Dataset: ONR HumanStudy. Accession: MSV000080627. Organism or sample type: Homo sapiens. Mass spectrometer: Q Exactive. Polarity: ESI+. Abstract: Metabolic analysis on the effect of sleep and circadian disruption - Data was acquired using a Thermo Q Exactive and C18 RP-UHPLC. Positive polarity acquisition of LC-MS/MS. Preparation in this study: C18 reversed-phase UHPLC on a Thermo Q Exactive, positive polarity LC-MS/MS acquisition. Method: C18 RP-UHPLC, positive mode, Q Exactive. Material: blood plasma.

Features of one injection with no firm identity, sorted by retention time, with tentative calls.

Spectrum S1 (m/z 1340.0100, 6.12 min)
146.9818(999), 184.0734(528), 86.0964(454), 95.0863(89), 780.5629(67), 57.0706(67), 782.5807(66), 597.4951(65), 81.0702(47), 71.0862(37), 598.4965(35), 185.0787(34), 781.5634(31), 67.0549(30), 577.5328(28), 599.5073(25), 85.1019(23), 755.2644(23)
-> Small ions: 95.0863 C7H11+, 86.0964 C5H12N+, 57.0706 C4H9+. Formula: undetermined. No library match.

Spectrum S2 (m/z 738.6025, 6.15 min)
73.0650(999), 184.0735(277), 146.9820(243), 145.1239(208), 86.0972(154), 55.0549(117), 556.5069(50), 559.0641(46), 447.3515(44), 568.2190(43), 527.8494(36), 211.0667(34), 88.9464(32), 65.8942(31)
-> Small ions: 86.0972 C5H12N+, 73.0650 C4H9O+, 55.0549 C4H7+. Formula: undetermined. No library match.

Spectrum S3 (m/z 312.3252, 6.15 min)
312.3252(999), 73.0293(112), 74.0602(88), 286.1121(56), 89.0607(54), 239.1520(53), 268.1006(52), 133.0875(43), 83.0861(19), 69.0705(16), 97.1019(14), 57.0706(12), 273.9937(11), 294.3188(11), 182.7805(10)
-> Small ions: 97.1019 C7H13+, 89.0607 C4H9O2+, 83.0861 C6H11+, 74.0602 C3H8NO+, 73.0293 C3H5O2+, 69.0705 C5H9+, 57.0706 C4H9+. Possible markers: 89.0607 (polyethylene glycol unit). Formula: undetermined. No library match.

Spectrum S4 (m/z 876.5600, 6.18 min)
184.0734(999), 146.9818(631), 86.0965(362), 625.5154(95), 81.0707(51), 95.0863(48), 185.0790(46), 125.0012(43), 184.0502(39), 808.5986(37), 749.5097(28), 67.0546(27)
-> Small ions: 86.0965 C5H12N+, 81.0707 C6H9+. Formula: undetermined. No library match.

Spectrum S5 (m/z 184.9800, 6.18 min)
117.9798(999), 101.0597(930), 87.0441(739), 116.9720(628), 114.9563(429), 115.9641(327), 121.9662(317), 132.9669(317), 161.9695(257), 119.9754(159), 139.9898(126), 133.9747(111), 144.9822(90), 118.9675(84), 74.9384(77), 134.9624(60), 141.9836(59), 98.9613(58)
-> Reads as inorganic or metal-containing ion. This scan alone may not settle the call.

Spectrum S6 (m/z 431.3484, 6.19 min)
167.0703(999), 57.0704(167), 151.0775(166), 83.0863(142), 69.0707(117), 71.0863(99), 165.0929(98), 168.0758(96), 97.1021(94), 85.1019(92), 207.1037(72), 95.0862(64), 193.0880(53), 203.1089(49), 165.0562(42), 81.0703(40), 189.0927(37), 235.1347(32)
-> Small ions: 97.1021 C7H13+, 95.0862 C7H11+, 85.1019 C6H13+, 83.0863 C6H11+, 71.0863 C5H11+, 69.0707 C5H9+, 57.0704 C4H9+. Ranked ion formulas (unconfirmed): C23H47N2O5+ (score 0.30, explains 68%). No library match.

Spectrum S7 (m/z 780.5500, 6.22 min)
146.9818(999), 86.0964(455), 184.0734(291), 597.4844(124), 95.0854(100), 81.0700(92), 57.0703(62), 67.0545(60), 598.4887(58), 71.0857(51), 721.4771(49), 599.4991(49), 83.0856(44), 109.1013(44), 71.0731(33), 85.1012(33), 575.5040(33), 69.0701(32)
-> C42H80NNaO8P+; most likely C42H80NO8P as [M+Na]+. No structure assigned. Likely class: Glycerophospholipids.
Peak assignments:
  57.0703 C4H9+
  67.0545 C5H7+
  71.0857 C5H11+
  81.0700 C6H9+
  83.0856 C6H11+
  86.0964 C5H12N+
  95.0854 C7H11+
  109.1013 C8H13+
  146.9818 C2H5NaO4P+
  599.4991 C37H68NaO4+
  721.4771 C39H71NaO8P+

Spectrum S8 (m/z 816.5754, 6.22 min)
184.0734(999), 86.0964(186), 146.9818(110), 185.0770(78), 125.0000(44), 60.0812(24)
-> Likely the lipid PC 36:3;O2 (C44H82NO10P, [M+H]+).
Peak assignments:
  86.0964 C5H12N+
  125.0000 C2H6O4P+
  184.0734 C5H15NO4P+

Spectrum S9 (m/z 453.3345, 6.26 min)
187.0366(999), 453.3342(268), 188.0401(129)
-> Best ion formula, uncertain: C28H46NaO3+.
Peak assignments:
  187.0366 C9H8NaO3+
  453.3342 C28H46NaO3+ precursor
Possible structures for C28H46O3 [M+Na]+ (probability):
  Cc1c(O)cc2c(c1C=O)OC(C)(CCCC(C)CCCC(C)CCCC(C)C)CC2, p=11%
  Cc1cc(O)c(C=O)c2c1OC(C)(CCCC(C)CCCC(C)CCCC(C)C)CC2, p=10%
  CC(=O)c1c(O)ccc2c1OC(C)(CCCC(C)CCCC(C)CCCC(C)C)CC2, p=6%
  CC(=O)c1cc2c(cc1O)OC(C)(CCCC(C)CCCC(C)CCCC(C)C)CC2, p=4%
  none of these, p=69%

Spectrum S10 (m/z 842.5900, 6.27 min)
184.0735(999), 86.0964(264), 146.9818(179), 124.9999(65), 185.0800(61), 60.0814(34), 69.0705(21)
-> A weak lead: PC 38:4;O2, C46H84NO10P, [M+H]+.
Peak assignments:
  86.0964 C5H12N+
  124.9999 C2H6O4P+
  184.0735 C5H15NO4P+
  185.0800 C9H13O4+

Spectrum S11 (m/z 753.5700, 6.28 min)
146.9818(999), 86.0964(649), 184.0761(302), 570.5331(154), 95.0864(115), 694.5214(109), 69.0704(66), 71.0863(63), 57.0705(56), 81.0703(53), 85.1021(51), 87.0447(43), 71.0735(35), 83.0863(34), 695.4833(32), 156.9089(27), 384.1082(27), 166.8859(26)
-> Small ions: 95.0864 C7H11+, 86.0964 C5H12N+, 85.1021 C6H13+, 81.0703 C6H9+, 71.0863 C5H11+, 69.0704 C5H9+, 57.0705 C4H9+. Formula: undetermined. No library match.

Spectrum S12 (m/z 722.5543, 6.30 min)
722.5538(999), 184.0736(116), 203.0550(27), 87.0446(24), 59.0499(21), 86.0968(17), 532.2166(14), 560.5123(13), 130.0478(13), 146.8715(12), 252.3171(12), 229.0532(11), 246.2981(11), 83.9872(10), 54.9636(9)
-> Small ions: 87.0446 C4H7O2+, 86.0968 C5H12N+, 59.0499 C3H7O+. Ranked ion formulas (unconfirmed): C40H77NNaO8+ (score 0.13, explains 67%). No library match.

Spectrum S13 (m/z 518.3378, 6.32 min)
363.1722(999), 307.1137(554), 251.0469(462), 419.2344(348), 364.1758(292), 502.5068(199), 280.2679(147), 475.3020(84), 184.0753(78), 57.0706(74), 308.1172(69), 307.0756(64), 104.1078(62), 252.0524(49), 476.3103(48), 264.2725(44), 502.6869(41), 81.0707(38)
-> Best ion formula, uncertain: C30H49NO4P+.
Peak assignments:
  57.0706 C4H9+
  104.1078 C5H14NO+
  184.0753 C12H10NO+
  251.0469 C12H12O4P+
  363.1722 C20H28O4P+
  419.2344 C24H36O4P+

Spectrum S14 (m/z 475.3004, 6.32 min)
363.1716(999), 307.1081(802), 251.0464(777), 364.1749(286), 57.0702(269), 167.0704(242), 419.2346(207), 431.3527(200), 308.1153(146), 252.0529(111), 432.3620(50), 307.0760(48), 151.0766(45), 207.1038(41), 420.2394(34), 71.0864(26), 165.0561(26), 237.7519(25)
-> C28H44O4P+; most likely C28H43O4P as [M+H]+. No structure assigned. Likely class: Organic phosphoric acids and derivatives.
Peak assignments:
  57.0702 C4H9+
  251.0464 C12H12O4P+
  307.1081 C16H20O4P+
  308.1153 C16H21O4P+•
  363.1716 C20H28O4P+
  419.2346 C24H36O4P+
Possible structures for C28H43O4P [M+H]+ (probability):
  bis(2,4-ditert-butylphenyl) hydrogen phosphate, CC(C)(C)c1ccc(OP(=O)(O)Oc2ccc(C(C)(C)C)cc2C(C)(C)C)c(C(C)(C)C)c1, p=30%
  bis(2,6-ditert-butylphenyl) hydrogen phosphate, CC(C)(C)c1cccc(C(C)(C)C)c1OP(=O)(O)Oc1c(C(C)(C)C)cccc1C(C)(C)C, p=7%
  CC(C)(C)CC(C)(C)c1ccc(OP(=O)(O)Oc2ccc(C(C)(C)CC(C)(C)C)cc2)cc1, p=4%
  bis(3,5-ditert-butylphenyl) hydrogen phosphate, CC(C)(C)c1cc(OP(=O)(O)Oc2cc(C(C)(C)C)cc(C(C)(C)C)c2)cc(C(C)(C)C)c1, p=3%
  none of these, p=56%

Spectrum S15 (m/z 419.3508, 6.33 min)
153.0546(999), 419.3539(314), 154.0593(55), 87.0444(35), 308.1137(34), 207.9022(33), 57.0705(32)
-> Best ion formula, uncertain: C27H47O3+. Likely class: Prenol lipids.
Peak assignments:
  153.0546 C8H9O3+
  419.3539 C27H47O3+ precursor

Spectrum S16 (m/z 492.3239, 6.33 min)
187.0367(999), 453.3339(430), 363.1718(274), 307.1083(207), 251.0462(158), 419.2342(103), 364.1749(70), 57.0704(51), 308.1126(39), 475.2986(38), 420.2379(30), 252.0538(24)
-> Best ion formula, uncertain: C28H47NO4P+. Much of the strong signal is not assigned to this ion.

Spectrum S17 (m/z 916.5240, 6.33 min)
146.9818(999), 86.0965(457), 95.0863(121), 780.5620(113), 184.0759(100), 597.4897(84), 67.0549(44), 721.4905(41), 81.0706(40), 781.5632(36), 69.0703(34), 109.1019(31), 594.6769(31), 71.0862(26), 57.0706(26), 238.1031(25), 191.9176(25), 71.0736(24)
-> Small ions: 95.0863 C7H11+, 86.0965 C5H12N+. Formula: undetermined. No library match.

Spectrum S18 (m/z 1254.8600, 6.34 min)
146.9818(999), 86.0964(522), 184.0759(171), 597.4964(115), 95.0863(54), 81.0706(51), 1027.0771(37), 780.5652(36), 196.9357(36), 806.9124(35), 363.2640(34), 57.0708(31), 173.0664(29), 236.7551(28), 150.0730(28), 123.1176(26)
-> Small ions: 95.0863 C7H11+, 86.0964 C5H12N+, 81.0706 C6H9+. Formula: undetermined. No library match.

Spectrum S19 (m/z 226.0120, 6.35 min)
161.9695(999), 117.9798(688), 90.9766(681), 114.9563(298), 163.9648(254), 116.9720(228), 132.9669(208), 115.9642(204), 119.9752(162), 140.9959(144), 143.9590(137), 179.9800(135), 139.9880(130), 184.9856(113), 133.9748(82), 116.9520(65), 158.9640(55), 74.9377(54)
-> Reads as inorganic or metal-containing ion.

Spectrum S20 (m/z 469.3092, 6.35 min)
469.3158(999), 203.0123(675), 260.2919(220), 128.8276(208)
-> Best ion formula, uncertain: C26H46O5P+.

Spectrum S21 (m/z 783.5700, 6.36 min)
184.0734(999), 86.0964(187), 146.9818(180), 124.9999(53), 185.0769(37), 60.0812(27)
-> Best ion formula, uncertain: C42H82NNaO8P+. Likely class: Glycerophospholipids. The selected precursor is its M+1 isotope peak.

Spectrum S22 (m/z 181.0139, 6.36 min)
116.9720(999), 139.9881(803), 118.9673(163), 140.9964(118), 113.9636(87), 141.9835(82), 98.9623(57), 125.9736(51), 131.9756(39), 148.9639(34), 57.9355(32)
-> Reads as inorganic or metal-containing ion.

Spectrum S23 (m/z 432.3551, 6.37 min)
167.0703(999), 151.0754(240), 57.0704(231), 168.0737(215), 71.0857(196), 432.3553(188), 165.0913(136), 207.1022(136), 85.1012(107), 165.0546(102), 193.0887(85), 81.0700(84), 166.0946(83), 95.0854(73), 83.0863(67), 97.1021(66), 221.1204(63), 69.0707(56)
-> Small ions: 97.1021 C7H13+, 95.0854 C7H11+, 85.1012 C6H13+, 83.0863 C6H11+, 81.0700 C6H9+, 71.0857 C5H11+, 69.0707 C5H9+, 57.0704 C4H9+. Formula: undetermined. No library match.

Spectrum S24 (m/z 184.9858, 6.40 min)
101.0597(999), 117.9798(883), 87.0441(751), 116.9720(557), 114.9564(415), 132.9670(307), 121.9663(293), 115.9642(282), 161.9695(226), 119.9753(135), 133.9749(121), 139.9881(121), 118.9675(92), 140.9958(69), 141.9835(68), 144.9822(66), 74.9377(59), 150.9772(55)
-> Reads as inorganic or metal-containing ion.

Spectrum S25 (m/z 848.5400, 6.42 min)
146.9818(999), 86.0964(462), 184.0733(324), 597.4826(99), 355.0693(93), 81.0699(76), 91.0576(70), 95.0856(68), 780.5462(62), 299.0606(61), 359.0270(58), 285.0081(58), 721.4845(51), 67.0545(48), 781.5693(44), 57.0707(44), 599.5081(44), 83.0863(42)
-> Best ion formula, uncertain: C45H80NNaO10P+. Another ion of the same compound would help confirm this.
Peak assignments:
  57.0707 C4H9+
  67.0545 C5H7+
  81.0699 C6H9+
  83.0863 C6H11+
  86.0964 C5H12N+
  95.0856 C7H11+
  146.9818 C2H5NaO4P+
